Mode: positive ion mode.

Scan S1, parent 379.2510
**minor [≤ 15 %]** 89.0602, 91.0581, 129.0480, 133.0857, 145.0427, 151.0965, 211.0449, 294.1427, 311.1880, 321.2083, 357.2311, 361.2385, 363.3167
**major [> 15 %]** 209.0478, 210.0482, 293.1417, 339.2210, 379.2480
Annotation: Ranked ion formulas (unconfirmed): C19H39O5S+ 0.78; C22H36ClN2O+ 0.09. The first would be C19H38O5S as [M+H]+. Under C19H39O5S+: assigned ions: 339.2210 C16H35O5S+, 321.2083 C16H33O4S+, 293.1417 C13H25O5S+, 209.0478 C7H13O5S+, 151.0965 C6H15O4+. RT = 5.3 min

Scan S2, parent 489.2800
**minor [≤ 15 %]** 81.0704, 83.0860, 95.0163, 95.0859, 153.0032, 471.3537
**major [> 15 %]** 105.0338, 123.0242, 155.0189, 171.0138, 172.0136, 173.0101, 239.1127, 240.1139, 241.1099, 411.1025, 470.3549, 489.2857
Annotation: By mass alone: 95.0859 C7H11+, 83.0860 C6H11+, 81.0704 C6H9+. RT = 5.3 min

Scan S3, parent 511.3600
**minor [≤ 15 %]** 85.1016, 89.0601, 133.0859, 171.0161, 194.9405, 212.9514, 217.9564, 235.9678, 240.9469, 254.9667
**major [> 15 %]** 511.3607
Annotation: By mass alone: 89.0601 C4H9O2+, 85.1016 C6H13+. RT = 5.3 min

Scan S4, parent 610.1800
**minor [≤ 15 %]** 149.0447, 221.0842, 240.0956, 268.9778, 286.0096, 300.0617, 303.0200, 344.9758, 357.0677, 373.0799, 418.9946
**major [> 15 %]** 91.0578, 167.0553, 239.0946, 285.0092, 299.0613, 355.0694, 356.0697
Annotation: Reads as siloxane background ion. RT = 5.3 min

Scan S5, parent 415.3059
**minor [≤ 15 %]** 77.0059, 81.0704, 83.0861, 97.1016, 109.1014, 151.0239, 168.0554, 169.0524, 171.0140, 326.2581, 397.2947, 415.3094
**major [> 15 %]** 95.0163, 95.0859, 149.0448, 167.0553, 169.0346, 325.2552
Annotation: By mass alone: 168.0554 C10H6N3+, 109.1014 C8H13+, 97.1016 C7H13+, 95.0859 C7H11+, 83.0861 C6H11+, 81.0704 C6H9+. RT = 5.3 min

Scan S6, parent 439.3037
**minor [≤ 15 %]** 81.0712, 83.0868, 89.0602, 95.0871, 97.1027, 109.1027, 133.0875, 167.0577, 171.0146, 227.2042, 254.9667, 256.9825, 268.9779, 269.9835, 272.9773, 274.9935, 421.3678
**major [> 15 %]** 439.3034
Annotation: By mass alone: 89.0602 C4H9O2+. RT = 5.3 min

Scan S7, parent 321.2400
**minor [≤ 15 %]** 81.0705 [C6H9+], 83.0860 [C6H11+], 85.1017 [C6H13+], 95.0860 [C7H11+], 97.1016 [C7H13+], 107.0717, 109.1016 [C8H13+], 123.1169 [C9H15+], 133.0859, 268.1794, 278.1471, 299.0610, 300.0617, 303.1406, 305.2729
**major [> 15 %]** 89.0602, 151.0964, 321.2395 [precursor]
Annotation: Best ion formula, uncertain: C18H34NaO3+. A better scan would help confirm this. RT = 5.3 min

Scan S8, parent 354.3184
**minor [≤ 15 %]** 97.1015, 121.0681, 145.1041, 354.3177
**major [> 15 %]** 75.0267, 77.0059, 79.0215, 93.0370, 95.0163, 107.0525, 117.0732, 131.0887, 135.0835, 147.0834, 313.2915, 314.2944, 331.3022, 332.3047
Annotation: By mass alone: 97.1015 C7H13+. RT = 5.3 min

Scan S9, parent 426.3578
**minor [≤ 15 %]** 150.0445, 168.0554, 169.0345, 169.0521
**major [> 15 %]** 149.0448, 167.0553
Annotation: Reads as siloxane background ion. RT = 5.4 min

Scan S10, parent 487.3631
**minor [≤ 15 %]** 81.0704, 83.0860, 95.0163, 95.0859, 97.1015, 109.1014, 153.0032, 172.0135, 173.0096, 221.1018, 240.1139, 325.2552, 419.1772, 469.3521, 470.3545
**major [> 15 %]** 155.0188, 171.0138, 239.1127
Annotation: Precursor loses H2O to 469.3521. By mass alone: 109.1014 C8H13+, 95.0859 C7H11+, 83.0860 C6H11+, 81.0704 C6H9+. RT = 5.4 min

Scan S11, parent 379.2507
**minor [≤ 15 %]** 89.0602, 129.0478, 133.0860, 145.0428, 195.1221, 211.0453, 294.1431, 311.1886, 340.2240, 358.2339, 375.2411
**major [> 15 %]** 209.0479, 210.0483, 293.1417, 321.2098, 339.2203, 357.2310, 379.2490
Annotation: Ranked ion formulas (unconfirmed): C19H39O5S+ 0.83. The first would be C19H38O5S as [M+H]+. Under C19H39O5S+: peaks explained: 339.2203 C16H35O5S+, 321.2098 C16H33O4S+, 311.1886 C14H31O5S+, 293.1417 C13H25O5S+, 209.0479 C7H13O5S+, 195.1221 C8H19O5+. RT = 5.4 min

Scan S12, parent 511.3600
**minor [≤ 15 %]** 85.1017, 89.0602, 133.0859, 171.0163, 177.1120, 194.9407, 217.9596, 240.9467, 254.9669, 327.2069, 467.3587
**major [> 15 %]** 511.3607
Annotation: By mass alone: 89.0602 C4H9O2+, 85.1017 C6H13+. RT = 5.4 min

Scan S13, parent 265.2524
**major [> 15 %]** 81.0704 [C6H9+], 83.0861 [C6H11+], 93.0703 [C7H9+], 95.0860 [C7H11+], 97.1016 [C7H13+], 107.0858 [C8H11+], 109.1014 [C8H13+], 111.1171 [C8H15+], 121.1013 [C9H13+], 123.1169 [C9H15+], 135.1168 [C10H15+], 149.1324 [C11H17+], 194.1336, 203.1389, 212.1441, 247.2418 [C18H31+], 263.1419, 265.2523 [precursor]
Annotation: Ion formula C18H33O+; adduct and structure open. Class: Fatty Acyls. RT = 5.4 min

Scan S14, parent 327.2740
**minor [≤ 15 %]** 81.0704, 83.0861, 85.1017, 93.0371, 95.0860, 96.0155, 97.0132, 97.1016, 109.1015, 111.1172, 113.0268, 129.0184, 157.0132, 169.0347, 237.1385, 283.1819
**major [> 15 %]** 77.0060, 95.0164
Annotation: By mass alone: 97.1016 C7H13+, 95.0860 C7H11+, 83.0861 C6H11+, 81.0704 C6H9+. RT = 5.4 min

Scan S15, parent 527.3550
**minor [≤ 15 %]** 130.1592, 171.0138 [C3H7O8+], 209.0481, 261.0951, 365.2483, 509.3456 [C29H49O7+], 510.3465, 511.3472
**major [> 15 %]** 527.3553 [precursor]
Annotation: Best ion formula, uncertain: C29H51O8+. A better scan would help confirm this. RT = 5.4 min

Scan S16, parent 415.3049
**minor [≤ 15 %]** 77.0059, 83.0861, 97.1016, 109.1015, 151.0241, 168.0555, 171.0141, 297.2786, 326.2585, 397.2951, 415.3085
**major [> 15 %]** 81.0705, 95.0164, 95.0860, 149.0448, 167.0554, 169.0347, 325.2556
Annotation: By mass alone: 168.0555 C10H6N3+, 109.1015 C8H13+, 97.1016 C7H13+, 95.0860 C7H11+, 83.0861 C6H11+, 81.0705 C6H9+. RT = 5.4 min

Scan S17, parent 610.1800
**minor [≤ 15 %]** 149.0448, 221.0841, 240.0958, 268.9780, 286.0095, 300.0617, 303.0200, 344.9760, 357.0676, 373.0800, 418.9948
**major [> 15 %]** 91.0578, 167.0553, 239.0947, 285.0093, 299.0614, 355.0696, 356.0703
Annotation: Reads as siloxane background ion. RT = 5.4 min

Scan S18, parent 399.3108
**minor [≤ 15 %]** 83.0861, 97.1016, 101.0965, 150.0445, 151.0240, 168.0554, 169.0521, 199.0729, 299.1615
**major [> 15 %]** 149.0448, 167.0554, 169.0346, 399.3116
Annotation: Reads as siloxane background ion. RT = 5.4 min

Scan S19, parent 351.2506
**minor [≤ 15 %]** 81.0191 [CH5O4+], 81.0704 [C6H9+], 83.0862 [C6H11+], 85.1017 [C6H13+], 89.0603, 93.0372, 95.0164, 95.0860 [C7H11+], 97.1027, 109.1015 [C8H13+], 123.1170 [C9H15+], 194.1181, 230.1436, 304.2667, 306.2536, 335.2945
**major [> 15 %]** 305.2442 [C18H34NaO2+], 351.2501 [precursor]
Annotation: Best ion formula, uncertain: C19H36NaO4+. This ion alone may not settle the call. RT = 5.4 min

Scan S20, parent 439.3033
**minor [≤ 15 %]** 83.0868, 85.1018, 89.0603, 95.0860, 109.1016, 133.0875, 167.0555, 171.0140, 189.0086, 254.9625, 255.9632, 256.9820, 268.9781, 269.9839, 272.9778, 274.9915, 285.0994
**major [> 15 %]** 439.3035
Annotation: By mass alone: 109.1016 C8H13+, 95.0860 C7H11+, 89.0603 C4H9O2+, 85.1018 C6H13+. RT = 5.4 min

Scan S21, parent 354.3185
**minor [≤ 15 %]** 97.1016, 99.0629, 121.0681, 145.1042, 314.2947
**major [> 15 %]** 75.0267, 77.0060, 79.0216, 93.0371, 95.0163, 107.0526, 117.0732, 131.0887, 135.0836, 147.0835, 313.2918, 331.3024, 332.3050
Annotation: By mass alone: 97.1016 C7H13+. RT = 5.4 min

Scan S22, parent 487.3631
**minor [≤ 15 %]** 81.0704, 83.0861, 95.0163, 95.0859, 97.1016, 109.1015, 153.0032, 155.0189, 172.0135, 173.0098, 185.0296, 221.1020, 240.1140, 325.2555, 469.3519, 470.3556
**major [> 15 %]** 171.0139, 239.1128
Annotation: By mass alone: 95.0859 C7H11+, 81.0704 C6H9+. RT = 5.5 min

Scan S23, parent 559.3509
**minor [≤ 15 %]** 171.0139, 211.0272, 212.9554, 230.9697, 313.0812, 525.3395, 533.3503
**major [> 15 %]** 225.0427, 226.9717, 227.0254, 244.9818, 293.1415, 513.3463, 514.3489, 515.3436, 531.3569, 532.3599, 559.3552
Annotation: Precursor loses CO to 531.3569, CH2O2 to 513.3463. RT = 5.5 min

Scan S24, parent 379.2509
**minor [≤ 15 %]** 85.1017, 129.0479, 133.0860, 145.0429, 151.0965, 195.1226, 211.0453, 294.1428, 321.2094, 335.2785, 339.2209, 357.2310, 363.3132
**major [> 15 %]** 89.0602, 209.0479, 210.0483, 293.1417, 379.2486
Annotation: Ranked ion formulas (unconfirmed): C19H39O5S+ 0.87. The first would be C19H38O5S as [M+H]+. Under C19H39O5S+: fragment formulas: 339.2209 C16H35O5S+, 335.2785 C18H39O5+, 321.2094 C16H33O4S+, 293.1417 C13H25O5S+, 209.0479 C7H13O5S+, 195.1226 C8H19O5+, 151.0965 C6H15O4+, 85.1017 C6H13+. RT = 5.5 min

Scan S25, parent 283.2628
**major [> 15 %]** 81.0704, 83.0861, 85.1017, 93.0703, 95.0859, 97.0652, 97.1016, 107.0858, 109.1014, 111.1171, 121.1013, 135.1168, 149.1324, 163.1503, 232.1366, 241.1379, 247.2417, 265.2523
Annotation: Precursor loses H2O to 265.2523, 2 H2O to 247.2417. By mass alone: 111.1171 C8H15+, 109.1014 C8H13+, 97.1016 C7H13+, 97.0652 C6H9O+, 95.0859 C7H11+, 85.1017 C6H13+, 83.0861 C6H11+, 81.0704 C6H9+. RT = 5.5 min

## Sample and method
Mass spectrometer: Q Exactive
Run type: blank
Data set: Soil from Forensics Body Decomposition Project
